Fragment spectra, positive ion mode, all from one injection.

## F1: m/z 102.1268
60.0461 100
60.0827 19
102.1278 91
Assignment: Tentative composition C6H16N+. RT 0.1 min.

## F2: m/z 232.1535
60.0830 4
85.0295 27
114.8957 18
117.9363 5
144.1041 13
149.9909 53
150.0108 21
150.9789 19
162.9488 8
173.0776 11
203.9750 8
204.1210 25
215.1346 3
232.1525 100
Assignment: Tentative composition C11H22NO4+. The call may need more than this one scan. RT 0.4 min.

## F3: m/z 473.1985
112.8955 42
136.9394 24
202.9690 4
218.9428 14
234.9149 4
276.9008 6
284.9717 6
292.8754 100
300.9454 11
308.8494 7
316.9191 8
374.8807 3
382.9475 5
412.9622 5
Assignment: Tentative composition C26H33O6S+. May be an in-source fragment. RT 0.4 min.

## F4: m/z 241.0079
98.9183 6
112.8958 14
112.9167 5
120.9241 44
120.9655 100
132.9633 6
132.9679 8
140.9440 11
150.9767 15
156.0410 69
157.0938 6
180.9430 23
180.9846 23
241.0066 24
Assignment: Likely inorganic or metal-containing ion. RT 0.4 min.

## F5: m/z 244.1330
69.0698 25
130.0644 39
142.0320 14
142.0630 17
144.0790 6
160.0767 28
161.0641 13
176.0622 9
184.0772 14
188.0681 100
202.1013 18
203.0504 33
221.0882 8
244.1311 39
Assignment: Ion formula C15H18NO2+; adduct and structure open. A better scan would help confirm this. Much of the strong signal is not assigned to this ion. RT 0.4 min.

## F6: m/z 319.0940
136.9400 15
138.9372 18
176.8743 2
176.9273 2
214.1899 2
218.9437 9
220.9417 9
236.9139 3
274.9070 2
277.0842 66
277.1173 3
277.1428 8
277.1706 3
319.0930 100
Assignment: Tentative composition C18H16NaO4+. RT 0.5 min.
Peak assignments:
277.0842 C16H14NaO3+ (loss of C2H2O)
319.0930 C18H16NaO4+ (precursor)

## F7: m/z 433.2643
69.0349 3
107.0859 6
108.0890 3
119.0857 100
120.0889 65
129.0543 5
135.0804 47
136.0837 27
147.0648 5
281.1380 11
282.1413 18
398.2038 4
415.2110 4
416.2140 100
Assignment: By mass alone: 119.0857 C9H11+, 107.0859 C8H11+. RT 0.7 min.

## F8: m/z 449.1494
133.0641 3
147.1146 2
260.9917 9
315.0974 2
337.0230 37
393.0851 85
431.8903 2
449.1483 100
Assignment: Neutral losses: C4H8 to 393.0851. Formula candidates: C20H25N4O6S+ 0.21. RT 1.0 min.

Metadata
Species: Mus musculus
Preparation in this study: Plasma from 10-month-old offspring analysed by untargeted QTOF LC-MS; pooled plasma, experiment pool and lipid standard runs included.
Time: 10 months
Material: plasma
Treatment: maternal Western high-fat diet, no BPA
Data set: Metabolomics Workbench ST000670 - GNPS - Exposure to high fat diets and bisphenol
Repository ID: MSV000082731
